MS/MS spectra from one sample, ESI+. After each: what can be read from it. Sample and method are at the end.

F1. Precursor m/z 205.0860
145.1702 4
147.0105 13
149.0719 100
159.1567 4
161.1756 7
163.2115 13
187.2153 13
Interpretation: Tentative composition C12H13O3+. This scan alone may not settle the call. Some main peaks are unassigned, so the spectrum may be mixed. It comes off at 15.0 min.

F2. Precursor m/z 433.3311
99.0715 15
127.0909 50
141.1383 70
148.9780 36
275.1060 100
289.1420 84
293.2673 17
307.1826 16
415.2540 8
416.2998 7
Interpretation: Tentative composition C27H45O4+. This scan alone may not settle the call. Some main peaks are unassigned, so the spectrum may be mixed. It comes off at 15.2 min.

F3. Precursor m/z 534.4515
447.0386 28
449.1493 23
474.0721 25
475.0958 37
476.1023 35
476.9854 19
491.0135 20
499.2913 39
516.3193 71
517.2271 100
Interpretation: Tentative composition C33H60NO4+. This scan alone may not settle the call. Some main peaks are unassigned, so the spectrum may be mixed. It comes off at 15.3 min.

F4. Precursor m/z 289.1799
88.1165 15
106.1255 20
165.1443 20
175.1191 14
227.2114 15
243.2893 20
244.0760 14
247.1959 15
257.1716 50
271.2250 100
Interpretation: The ion is C18H25O3+. This scan alone may not settle the call. Some main peaks are unassigned, so the spectrum may be mixed. It comes off at 15.5 min.

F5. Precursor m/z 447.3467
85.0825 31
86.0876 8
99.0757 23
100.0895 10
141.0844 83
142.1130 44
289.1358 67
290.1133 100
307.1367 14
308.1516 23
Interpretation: Tentative composition C28H47O4+. This scan alone may not settle the call. Some main peaks are unassigned, so the spectrum may be mixed. It comes off at 15.5 min.

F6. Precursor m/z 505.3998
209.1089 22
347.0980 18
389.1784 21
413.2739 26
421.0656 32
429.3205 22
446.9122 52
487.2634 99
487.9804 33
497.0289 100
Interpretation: Tentative composition C30H53N2O4+. This scan alone may not settle the call. Some main peaks are unassigned, so the spectrum may be mixed. It comes off at 15.6 min.

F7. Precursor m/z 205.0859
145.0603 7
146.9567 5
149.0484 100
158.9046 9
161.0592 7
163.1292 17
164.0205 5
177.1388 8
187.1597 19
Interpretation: Likely siloxane background ion. This scan alone may not settle the call. Confidence 0.93. It comes off at 15.6 min.

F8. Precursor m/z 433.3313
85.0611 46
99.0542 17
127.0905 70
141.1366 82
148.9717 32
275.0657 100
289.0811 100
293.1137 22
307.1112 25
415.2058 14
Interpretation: Tentative composition C27H45O4+. This scan alone may not settle the call. Some main peaks are unassigned, so the spectrum may be mixed. It comes off at 15.6 min.

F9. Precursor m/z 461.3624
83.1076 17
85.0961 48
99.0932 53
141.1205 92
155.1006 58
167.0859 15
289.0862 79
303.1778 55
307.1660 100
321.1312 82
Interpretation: Tentative composition C29H49O4+. This scan alone may not settle the call. Some main peaks are unassigned, so the spectrum may be mixed. It comes off at 15.6 min.

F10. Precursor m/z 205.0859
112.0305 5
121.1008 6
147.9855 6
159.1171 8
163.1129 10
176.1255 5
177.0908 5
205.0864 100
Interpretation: Tentative composition C12H13O3+. This scan alone may not settle the call. It comes off at 16.2 min.

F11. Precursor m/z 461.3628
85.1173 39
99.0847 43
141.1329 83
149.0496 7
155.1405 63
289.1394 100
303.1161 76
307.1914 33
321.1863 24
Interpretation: Tentative composition C29H49O4+. This scan alone may not settle the call. Some main peaks are unassigned, so the spectrum may be mixed. It comes off at 16.3 min.

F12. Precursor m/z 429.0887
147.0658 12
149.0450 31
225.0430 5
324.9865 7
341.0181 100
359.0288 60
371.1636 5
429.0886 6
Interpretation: Likely siloxane background ion. Confidence 0.95. It comes off at 16.4 min.

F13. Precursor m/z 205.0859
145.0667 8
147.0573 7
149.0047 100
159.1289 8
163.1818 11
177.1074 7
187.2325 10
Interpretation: The ion is C12H13O3+. This scan alone may not settle the call. Some main peaks are unassigned, so the spectrum may be mixed. It comes off at 16.6 min.

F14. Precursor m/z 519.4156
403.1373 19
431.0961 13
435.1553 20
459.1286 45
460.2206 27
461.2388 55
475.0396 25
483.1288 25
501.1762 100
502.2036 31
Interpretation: Tentative composition C31H55N2O4+. This scan alone may not settle the call. Some main peaks are unassigned, so the spectrum may be mixed. It comes off at 16.7 min.

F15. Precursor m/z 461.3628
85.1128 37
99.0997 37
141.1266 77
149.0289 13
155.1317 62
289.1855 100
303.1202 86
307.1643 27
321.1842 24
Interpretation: Tentative composition C29H49O4+. This scan alone may not settle the call. Some main peaks are unassigned, so the spectrum may be mixed. It comes off at 17.0 min.

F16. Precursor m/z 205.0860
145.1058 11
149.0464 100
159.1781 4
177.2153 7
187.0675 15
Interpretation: Tentative composition C12H13O3+. This scan alone may not settle the call. Some main peaks are unassigned, so the spectrum may be mixed. It comes off at 17.0 min.

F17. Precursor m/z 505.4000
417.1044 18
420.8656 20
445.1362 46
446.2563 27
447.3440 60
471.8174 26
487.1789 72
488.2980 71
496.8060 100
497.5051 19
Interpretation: Tentative composition C30H53N2O4+. This scan alone may not settle the call. Some main peaks are unassigned, so the spectrum may be mixed. It comes off at 17.1 min.

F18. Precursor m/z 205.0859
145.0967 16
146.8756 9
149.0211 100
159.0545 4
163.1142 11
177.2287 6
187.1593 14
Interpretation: Tentative composition C12H13O3+. This scan alone may not settle the call. Some main peaks are unassigned, so the spectrum may be mixed. It comes off at 17.4 min.

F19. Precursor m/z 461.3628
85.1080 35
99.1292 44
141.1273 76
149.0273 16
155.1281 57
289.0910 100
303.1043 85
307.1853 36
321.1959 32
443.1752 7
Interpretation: Tentative composition C29H49O4+. This scan alone may not settle the call. Some main peaks are unassigned, so the spectrum may be mixed. It comes off at 17.4 min.

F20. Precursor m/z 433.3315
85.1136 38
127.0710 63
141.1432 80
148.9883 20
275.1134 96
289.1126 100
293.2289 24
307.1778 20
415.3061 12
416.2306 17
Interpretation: Tentative composition C27H45O4+. This scan alone may not settle the call. Some main peaks are unassigned, so the spectrum may be mixed. It comes off at 17.4 min.

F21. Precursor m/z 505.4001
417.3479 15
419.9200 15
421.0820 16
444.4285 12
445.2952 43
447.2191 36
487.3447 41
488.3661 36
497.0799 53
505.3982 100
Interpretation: Tentative composition C30H53N2O4+. This scan alone may not settle the call. Some main peaks are unassigned, so the spectrum may be mixed. It comes off at 17.6 min.

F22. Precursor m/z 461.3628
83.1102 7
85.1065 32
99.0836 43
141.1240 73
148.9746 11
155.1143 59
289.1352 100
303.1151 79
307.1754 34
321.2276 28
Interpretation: Tentative composition C29H49O4+. This scan alone may not settle the call. Some main peaks are unassigned, so the spectrum may be mixed. It comes off at 17.8 min.

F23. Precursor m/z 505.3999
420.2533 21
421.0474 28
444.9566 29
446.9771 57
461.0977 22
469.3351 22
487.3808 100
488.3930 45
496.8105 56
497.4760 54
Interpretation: Tentative composition C30H53N2O4+. This scan alone may not settle the call. Some main peaks are unassigned, so the spectrum may be mixed. It comes off at 18.2 min.

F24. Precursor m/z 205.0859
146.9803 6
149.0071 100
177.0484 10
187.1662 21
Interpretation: Tentative composition C12H13O3+. This scan alone may not settle the call. Some main peaks are unassigned, so the spectrum may be mixed. It comes off at 18.2 min.

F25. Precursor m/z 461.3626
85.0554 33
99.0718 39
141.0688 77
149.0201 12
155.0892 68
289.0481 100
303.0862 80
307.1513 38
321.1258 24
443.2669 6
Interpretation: The ion is C29H49O4+. This scan alone may not settle the call. Some main peaks are unassigned, so the spectrum may be mixed. It comes off at 18.2 min.

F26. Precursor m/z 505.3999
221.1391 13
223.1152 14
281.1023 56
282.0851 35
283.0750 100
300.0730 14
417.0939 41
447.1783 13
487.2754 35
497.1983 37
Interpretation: Tentative composition C30H53N2O4+. This scan alone may not settle the call. Some main peaks are unassigned, so the spectrum may be mixed. It comes off at 18.6 min.

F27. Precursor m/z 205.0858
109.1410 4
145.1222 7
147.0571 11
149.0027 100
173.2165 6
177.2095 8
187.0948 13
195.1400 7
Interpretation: Tentative composition C12H13O3+. This scan alone may not settle the call. Some main peaks are unassigned, so the spectrum may be mixed. It comes off at 18.6 min.

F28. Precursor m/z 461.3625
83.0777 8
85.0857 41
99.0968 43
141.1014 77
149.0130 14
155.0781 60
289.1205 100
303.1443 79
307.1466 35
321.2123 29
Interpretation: The ion is C29H49O4+. This scan alone may not settle the call. Some main peaks are unassigned, so the spectrum may be mixed. It comes off at 18.7 min.

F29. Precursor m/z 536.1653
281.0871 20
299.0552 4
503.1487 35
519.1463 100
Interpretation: Likely siloxane background ion. This scan alone may not settle the call. Confidence 0.93. It comes off at 18.7 min.

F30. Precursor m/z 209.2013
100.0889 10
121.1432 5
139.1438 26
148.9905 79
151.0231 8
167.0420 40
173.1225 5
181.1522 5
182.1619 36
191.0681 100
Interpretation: The ion is C13H25N2+. This scan alone may not settle the call. Some main peaks are unassigned, so the spectrum may be mixed. It comes off at 18.7 min.

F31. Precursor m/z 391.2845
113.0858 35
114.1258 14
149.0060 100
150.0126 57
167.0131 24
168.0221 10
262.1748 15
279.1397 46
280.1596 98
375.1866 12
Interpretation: The ion is C24H39O4+. This scan alone may not settle the call. Some main peaks are unassigned, so the spectrum may be mixed. It comes off at 19.1 min.

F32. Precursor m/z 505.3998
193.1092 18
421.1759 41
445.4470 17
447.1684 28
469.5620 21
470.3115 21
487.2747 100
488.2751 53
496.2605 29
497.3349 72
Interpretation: Tentative composition C30H53N2O4+. This scan alone may not settle the call. Some main peaks are unassigned, so the spectrum may be mixed. It comes off at 19.2 min.

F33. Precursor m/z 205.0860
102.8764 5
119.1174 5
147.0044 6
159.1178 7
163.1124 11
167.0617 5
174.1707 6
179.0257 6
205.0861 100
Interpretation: Tentative composition C12H13O3+. This scan alone may not settle the call. It comes off at 19.2 min.

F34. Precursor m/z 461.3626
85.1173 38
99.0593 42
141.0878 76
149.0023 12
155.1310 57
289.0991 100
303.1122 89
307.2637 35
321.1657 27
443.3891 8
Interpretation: The ion is C29H49O4+. This scan alone may not settle the call. Some main peaks are unassigned, so the spectrum may be mixed. It comes off at 19.7 min.

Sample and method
Mass spectrometer: LTQ Velos ETD
Method: lipidomics LC-MS/MS positive mode
Run type: blank
Dataset: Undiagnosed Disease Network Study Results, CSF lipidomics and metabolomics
